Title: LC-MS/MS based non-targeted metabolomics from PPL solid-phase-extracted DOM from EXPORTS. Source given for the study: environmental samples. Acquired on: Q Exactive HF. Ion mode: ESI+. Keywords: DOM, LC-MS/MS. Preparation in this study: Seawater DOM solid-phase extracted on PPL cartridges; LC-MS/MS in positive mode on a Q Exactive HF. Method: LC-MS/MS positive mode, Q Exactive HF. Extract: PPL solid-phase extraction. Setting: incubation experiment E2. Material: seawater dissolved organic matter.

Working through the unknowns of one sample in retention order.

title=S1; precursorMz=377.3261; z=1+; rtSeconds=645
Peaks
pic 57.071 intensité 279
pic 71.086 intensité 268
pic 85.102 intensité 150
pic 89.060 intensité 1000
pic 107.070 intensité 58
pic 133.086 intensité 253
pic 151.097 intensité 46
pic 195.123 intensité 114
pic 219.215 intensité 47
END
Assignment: Tentatively 2-[2-[2-(2-tridecoxyethoxy)ethoxy]ethoxy]ethanol, CCCCCCCCCCCCCOCCOCCOCCOCCO or a related isomer (C21H44O5, [M+H]+). Likely class: Organooxygen compounds.
Assigned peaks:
  195.123 C8H19O5+
  151.097 C6H15O4+
  107.070 C4H11O3+
  85.102 C6H13+
  71.086 C5H11+
  57.071 C4H9+
Chance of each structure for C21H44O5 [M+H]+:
  2-[2-[2-(2-tridecoxyethoxy)ethoxy]ethoxy]ethanol, CCCCCCCCCCCCCOCCOCCOCCOCCO (58%)
  not listed (42%)

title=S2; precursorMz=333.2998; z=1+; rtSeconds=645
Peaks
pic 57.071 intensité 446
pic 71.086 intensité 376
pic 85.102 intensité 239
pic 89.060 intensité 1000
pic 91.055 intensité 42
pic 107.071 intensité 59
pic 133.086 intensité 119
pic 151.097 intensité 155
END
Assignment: Tentatively 2-[2-(2-tridecoxyethoxy)ethoxy]ethanol, CCCCCCCCCCCCCOCCOCCOCCO or a related isomer (C19H40O4, [M+H]+). Likely class: Organooxygen compounds.
Assigned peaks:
  151.097 C6H15O4+
  107.071 C4H11O3+
  91.055 C7H7+
  85.102 C6H13+
  71.086 C5H11+
  57.071 C4H9+
Chance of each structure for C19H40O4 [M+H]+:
  2-[2-(2-tridecoxyethoxy)ethoxy]ethanol, CCCCCCCCCCCCCOCCOCCOCCO (64%)
  2-[2-[2-(11-methyldodecoxy)ethoxy]ethoxy]ethanol, CC(C)CCCCCCCCCCOCCOCCOCCO (4%)
  not listed (32%)

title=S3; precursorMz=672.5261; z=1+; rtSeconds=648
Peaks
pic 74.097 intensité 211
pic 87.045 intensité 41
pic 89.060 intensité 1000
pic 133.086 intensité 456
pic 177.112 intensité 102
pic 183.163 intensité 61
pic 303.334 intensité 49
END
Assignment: Tentative composition C34H74NO11+. Likely class: Organooxygen compounds.
Assigned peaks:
  177.112 C8H17O4+
  133.086 C6H13O3+
  89.060 C4H9O2+
  87.045 C4H7O2+

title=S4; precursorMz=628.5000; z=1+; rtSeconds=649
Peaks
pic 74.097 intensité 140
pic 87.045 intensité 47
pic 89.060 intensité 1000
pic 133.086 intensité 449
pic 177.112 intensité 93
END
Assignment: Tentatively CCCCCCCCCCCCCCOCCOCCOCCOCCOCCOCCOCCOCCOCCO or a related isomer (C32H66O10, [M+NH4]+). Likely class: Organooxygen compounds.
Assigned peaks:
  177.112 C8H17O4+
  133.086 C6H13O3+
  89.060 C4H9O2+
  87.045 C4H7O2+
Chance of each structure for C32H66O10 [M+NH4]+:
  CCCCCCCCCCCCCCOCCOCCOCCOCCOCCOCCOCCOCCOCCO (65%)
  not listed (35%)

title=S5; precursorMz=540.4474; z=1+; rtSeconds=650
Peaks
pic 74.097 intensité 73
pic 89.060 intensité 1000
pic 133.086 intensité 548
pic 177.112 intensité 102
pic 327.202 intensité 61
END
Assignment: Tentatively CCCCCCCCCCCCCCOCCOCCOCCOCCOCCOCCOCCO or a related isomer (C28H58O8, [M+NH4]+). Likely class: Organooxygen compounds.
Assigned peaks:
  327.202 C14H31O8+
Chance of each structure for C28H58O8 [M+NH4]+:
  CCCCCCCCCCCCCCOCCOCCOCCOCCOCCOCCOCCO (60%)
  not listed (40%)

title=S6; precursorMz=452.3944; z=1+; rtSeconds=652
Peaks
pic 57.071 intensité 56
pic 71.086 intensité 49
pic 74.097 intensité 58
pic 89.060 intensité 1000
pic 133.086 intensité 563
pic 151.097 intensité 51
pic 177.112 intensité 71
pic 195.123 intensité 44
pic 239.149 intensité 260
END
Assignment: Likely CCCCCCCCCCCCCCOCCOCCOCCOCCOCCO or a close isomer (C24H50O6, [M+NH4]+). Likely class: Organooxygen compounds.
Assigned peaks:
  239.149 C10H23O6+
  195.123 C8H19O5+
  151.097 C6H15O4+
  71.086 C5H11+
  57.071 C4H9+
Chance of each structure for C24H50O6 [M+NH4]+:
  CCCCCCCCCCCCCCOCCOCCOCCOCCOCCO (74%)
  not listed (26%)

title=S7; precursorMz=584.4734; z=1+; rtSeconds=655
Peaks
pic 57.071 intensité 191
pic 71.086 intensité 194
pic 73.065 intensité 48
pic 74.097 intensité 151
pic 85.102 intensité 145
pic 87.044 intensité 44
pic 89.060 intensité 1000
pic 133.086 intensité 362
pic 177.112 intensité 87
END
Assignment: Tentatively CCCCCCCCCCCCCCOCCOCCOCCOCCOCCOCCOCCOCCO or a related isomer (C30H62O9, [M+NH4]+). Likely class: Organooxygen compounds.
Assigned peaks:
  177.112 C8H17O4+
  133.086 C6H13O3+
  89.060 C4H9O2+
  87.044 C4H7O2+
  85.102 C6H13+
  73.065 C4H9O+
  71.086 C5H11+
  57.071 C4H9+
Chance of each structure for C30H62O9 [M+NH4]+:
  CCCCCCCCCCCCCCOCCOCCOCCOCCOCCOCCOCCOCCO (60%)
  not listed (40%)

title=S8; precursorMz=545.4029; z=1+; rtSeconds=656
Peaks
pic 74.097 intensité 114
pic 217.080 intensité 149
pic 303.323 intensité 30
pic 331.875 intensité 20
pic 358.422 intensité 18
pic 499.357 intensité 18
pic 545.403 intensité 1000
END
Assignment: Composition C28H58NaO8+; not identified further. Another ion of the same compound would help confirm this.

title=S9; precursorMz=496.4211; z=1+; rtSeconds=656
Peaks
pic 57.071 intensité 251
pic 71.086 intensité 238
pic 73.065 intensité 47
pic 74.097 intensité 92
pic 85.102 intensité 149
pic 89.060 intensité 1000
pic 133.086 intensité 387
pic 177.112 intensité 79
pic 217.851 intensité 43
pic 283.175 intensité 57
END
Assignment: Tentatively 3,6,9,12,15,18-Hexaoxadotriacontan-1-ol, CCCCCCCCCCCCCCOCCOCCOCCOCCOCCOCCO or a related isomer (C26H54O7, [M+NH4]+). Likely class: Organooxygen compounds.
Assigned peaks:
  85.102 C6H13+
  73.065 C4H9O+
  71.086 C5H11+
  57.071 C4H9+
Chance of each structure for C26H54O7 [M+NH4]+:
  3,6,9,12,15,18-Hexaoxadotriacontan-1-ol, CCCCCCCCCCCCCCOCCOCCOCCOCCOCCOCCO (58%)
  not listed (42%)

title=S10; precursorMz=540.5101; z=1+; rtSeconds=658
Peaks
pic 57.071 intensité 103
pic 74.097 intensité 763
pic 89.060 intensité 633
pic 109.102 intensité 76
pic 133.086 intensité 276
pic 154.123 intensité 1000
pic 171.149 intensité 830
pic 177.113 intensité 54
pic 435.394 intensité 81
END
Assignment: By mass alone: 171.149 C9H19N2O+, 154.123 C9H16NO+, 133.086 C6H13O3+, 109.102 C8H13+, 89.060 C4H9O2+, 74.097 C4H12N+.

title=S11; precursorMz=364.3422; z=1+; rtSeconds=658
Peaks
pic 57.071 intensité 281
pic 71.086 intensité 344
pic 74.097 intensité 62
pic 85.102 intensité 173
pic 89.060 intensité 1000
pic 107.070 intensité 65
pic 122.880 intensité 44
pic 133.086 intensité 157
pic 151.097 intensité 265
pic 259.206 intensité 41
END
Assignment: Tentatively 2-[2-(2-tetradecoxyethoxy)ethoxy]ethanol, CCCCCCCCCCCCCCOCCOCCOCCO or a related isomer (C20H42O4, [M+NH4]+). Likely class: Organooxygen compounds.
Assigned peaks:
  151.097 C6H15O4+
  107.070 C4H11O3+
  85.102 C6H13+
  71.086 C5H11+
  57.071 C4H9+
Chance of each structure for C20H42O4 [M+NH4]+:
  2-[2-(2-tetradecoxyethoxy)ethoxy]ethanol, CCCCCCCCCCCCCCOCCOCCOCCO (62%)
  not listed (38%)

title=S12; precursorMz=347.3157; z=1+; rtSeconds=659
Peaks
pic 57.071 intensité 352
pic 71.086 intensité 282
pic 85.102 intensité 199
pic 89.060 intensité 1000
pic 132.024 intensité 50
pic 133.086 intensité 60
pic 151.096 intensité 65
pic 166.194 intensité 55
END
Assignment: Likely 2-[2-(2-tetradecoxyethoxy)ethoxy]ethanol, CCCCCCCCCCCCCCOCCOCCOCCO or a close isomer (C20H42O4, [M+H]+). Likely class: Organooxygen compounds.
Assigned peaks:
  151.096 C6H15O4+
  85.102 C6H13+
  71.086 C5H11+
  57.071 C4H9+
Chance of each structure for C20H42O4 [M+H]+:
  2-[2-(2-tetradecoxyethoxy)ethoxy]ethanol, CCCCCCCCCCCCCCOCCOCCOCCO (71%)
  not listed (29%)

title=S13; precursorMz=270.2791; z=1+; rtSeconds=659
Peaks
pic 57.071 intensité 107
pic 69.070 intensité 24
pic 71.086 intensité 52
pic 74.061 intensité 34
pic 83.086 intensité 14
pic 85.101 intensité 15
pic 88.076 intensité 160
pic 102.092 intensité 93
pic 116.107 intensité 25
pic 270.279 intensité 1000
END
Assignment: Tentatively Heptadecanamide, CCCCCCCCCCCCCCCCC(N)=O or a related isomer (C17H35NO, [M+H]+). Likely class: Fatty Acyls.
Assigned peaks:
  270.279 precursor
  116.107 C6H14NO+
  102.092 C5H12NO+
  88.076 C4H10NO+
  85.101 C6H13+
  83.086 C6H11+
  74.061 C3H8NO+
  71.086 C5H11+
  69.070 C5H9+
  57.071 C4H9+
Chance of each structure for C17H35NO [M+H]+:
  Heptadecanamide, CCCCCCCCCCCCCCCCC(N)=O (59%)
  not listed (41%)

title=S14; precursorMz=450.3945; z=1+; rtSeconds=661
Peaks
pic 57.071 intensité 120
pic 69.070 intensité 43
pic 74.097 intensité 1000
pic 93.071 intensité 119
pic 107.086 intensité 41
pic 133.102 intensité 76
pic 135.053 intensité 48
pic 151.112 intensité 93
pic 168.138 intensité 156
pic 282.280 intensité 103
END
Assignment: Tentative composition C28H52NO3+.
Assigned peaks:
  282.280 C18H36NO+
  168.138 C10H18NO+
  151.112 C10H15O+
  133.102 C10H13+
  107.086 C8H11+
  93.071 C7H9+
  74.097 C4H12N+
  69.070 C5H9+
  57.071 C4H9+

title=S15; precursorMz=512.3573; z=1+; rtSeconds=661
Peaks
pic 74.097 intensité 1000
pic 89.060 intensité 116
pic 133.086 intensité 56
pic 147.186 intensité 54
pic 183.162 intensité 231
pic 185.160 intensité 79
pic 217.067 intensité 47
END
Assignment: By mass alone: 133.086 C6H13O3+, 89.060 C4H9O2+, 74.097 C4H12N+. Ranked ion formulas (unconfirmed): C28H50NO7+ 0.13.

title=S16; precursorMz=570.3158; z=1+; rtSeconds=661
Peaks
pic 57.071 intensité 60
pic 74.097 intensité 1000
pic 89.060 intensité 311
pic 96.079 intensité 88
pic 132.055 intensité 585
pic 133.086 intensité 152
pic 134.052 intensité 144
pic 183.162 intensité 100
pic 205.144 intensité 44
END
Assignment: By mass alone: 133.086 C6H13O3+, 89.060 C4H9O2+, 74.097 C4H12N+, 57.071 C4H9+.

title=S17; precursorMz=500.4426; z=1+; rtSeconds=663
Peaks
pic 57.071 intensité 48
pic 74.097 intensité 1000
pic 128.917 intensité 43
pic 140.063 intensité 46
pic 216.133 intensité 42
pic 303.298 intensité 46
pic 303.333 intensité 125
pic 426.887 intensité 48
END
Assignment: By mass alone: 74.097 C4H12N+. Ranked ion formulas (unconfirmed): C28H58N3O4+ 0.10.

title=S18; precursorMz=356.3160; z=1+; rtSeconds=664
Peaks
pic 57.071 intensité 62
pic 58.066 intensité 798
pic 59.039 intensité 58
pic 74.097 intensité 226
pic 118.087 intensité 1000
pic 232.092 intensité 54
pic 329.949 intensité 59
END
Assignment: C21H42NO3+; most likely C21H41NO3 as [M+H]+. No structure assigned.
Assigned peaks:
  118.087 C5H12NO2+
  74.097 C4H12N+
  58.066 C3H8N+
  57.071 C4H9+

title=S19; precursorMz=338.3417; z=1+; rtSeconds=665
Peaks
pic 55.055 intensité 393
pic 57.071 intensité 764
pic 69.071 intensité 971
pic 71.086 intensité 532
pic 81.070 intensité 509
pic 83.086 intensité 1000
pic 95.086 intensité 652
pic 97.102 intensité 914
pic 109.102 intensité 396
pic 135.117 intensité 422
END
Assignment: C22H44NO+; most likely C22H43NO as [M+H]+. No structure assigned. Likely class: Fatty Acyls.
Assigned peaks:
  135.117 C10H15+
  109.102 C8H13+
  97.102 C7H13+
  95.086 C7H11+
  83.086 C6H11+
  81.070 C6H9+
  71.086 C5H11+
  69.071 C5H9+
  57.071 C4H9+
  55.055 C4H7+

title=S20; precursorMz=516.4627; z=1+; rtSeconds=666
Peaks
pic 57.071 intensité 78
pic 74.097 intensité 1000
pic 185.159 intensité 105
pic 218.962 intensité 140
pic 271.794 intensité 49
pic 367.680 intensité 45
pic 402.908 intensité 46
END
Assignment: Tentative composition C30H62NO5+. This scan alone may not settle the call.
Assigned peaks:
  74.097 C4H12N+
  57.071 C4H9+

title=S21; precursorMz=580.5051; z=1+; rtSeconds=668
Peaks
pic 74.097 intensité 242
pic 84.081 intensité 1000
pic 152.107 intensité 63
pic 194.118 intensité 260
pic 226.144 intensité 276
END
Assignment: Ranked ion formulas (unconfirmed): C34H66N3O4+ 0.60. Under C34H66N3O4+: fragments: 226.144 C12H20NO3+, 194.118 C11H16NO2+, 152.107 C9H14NO+, 84.081 C5H10N+, 74.097 C4H12N+.

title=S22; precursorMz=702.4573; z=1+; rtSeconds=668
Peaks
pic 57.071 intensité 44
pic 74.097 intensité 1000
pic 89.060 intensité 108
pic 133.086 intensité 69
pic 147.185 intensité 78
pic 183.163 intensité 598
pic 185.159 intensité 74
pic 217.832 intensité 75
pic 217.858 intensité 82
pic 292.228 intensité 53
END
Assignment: By mass alone: 133.086 C6H13O3+, 89.060 C4H9O2+, 74.097 C4H12N+. Ranked ion formulas (unconfirmed): C40H64NO9+ 0.42.

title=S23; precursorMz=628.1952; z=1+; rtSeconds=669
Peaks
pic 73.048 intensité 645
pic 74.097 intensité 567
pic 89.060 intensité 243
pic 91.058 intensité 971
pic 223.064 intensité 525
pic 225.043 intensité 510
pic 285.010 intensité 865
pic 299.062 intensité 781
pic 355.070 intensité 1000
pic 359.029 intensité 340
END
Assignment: Likely siloxane background ion.

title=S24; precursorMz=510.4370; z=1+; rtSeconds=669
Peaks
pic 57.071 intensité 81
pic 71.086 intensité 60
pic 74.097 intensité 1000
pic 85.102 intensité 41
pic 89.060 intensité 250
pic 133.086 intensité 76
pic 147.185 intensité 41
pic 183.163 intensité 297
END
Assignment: Tentative composition C27H60NO7+.
Assigned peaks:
  85.102 C6H13+
  71.086 C5H11+
  57.071 C4H9+

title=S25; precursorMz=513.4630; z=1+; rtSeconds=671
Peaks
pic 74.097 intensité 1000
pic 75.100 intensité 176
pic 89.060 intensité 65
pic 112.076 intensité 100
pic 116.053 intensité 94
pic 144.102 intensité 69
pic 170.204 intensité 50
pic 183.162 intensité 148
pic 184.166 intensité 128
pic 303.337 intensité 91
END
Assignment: Ranked ion formulas (unconfirmed): C30H61N2O4+ 0.55. Top candidate: [M+H]+ of C30H60N2O4. Under C30H61N2O4+: assigned ions: 144.102 C7H14NO2+, 112.076 C6H10NO+, 74.097 C4H12N+.

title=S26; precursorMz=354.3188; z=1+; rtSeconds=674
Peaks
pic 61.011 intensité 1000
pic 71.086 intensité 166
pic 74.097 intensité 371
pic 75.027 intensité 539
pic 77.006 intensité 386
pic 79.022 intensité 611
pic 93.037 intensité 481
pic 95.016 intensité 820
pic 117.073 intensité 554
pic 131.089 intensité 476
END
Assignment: By mass alone: 74.097 C4H12N+, 71.086 C5H11+.

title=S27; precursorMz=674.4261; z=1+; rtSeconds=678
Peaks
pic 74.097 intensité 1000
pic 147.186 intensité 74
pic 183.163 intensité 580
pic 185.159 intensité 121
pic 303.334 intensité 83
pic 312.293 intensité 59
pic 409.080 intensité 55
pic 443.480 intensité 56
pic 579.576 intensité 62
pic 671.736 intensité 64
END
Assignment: By mass alone: 74.097 C4H12N+. Ranked ion formulas (unconfirmed): C38H60NO9+ 0.16.

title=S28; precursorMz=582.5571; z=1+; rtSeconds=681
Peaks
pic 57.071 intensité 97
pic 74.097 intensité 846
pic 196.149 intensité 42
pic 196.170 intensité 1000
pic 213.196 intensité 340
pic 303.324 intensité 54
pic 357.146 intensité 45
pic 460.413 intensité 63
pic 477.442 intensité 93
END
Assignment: By mass alone: 74.097 C4H12N+. Ranked ion formulas (unconfirmed): C35H72N3O3+ 0.29.

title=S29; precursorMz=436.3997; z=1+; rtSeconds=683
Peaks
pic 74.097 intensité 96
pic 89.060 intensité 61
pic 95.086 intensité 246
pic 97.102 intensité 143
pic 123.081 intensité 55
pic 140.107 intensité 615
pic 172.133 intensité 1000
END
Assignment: Tentative composition C24H54NO5+.
Assigned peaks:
  172.133 C9H18NO2+
  123.081 C8H11O+
  97.102 C7H13+
  95.086 C7H11+

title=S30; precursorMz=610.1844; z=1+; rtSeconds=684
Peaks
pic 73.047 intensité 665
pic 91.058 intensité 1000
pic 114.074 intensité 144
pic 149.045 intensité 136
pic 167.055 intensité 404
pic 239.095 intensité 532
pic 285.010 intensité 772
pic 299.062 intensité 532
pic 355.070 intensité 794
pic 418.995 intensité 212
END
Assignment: Likely siloxane background ion.

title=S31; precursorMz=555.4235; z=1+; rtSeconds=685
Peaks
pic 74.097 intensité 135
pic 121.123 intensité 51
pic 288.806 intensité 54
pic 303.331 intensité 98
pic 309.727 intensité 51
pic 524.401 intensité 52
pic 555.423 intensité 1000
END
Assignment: Composition C30H60NaO7+; not identified further. Another ion of the same compound would help confirm this.

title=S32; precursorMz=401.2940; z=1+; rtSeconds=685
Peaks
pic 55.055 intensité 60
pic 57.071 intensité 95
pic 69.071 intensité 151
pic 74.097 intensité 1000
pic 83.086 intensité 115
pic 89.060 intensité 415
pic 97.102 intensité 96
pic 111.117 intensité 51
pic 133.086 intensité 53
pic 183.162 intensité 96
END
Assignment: By mass alone: 133.086 C6H13O3+, 111.117 C8H15+, 97.102 C7H13+, 89.060 C4H9O2+, 83.086 C6H11+, 74.097 C4H12N+, 69.071 C5H9+.

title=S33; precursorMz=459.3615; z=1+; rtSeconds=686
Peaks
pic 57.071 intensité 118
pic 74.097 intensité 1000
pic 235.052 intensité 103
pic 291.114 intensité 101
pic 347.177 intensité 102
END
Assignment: By mass alone: 74.097 C4H12N+. Ranked ion formulas (unconfirmed): C25H51N2O3S+ 0.11.

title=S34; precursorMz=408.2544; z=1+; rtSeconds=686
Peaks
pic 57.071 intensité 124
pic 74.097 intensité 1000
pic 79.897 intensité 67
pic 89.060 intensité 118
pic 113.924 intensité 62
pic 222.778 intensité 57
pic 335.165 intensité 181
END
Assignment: By mass alone: 89.060 C4H9O2+, 74.097 C4H12N+. Ranked ion formulas (unconfirmed): C26H34NO3+ 0.32.
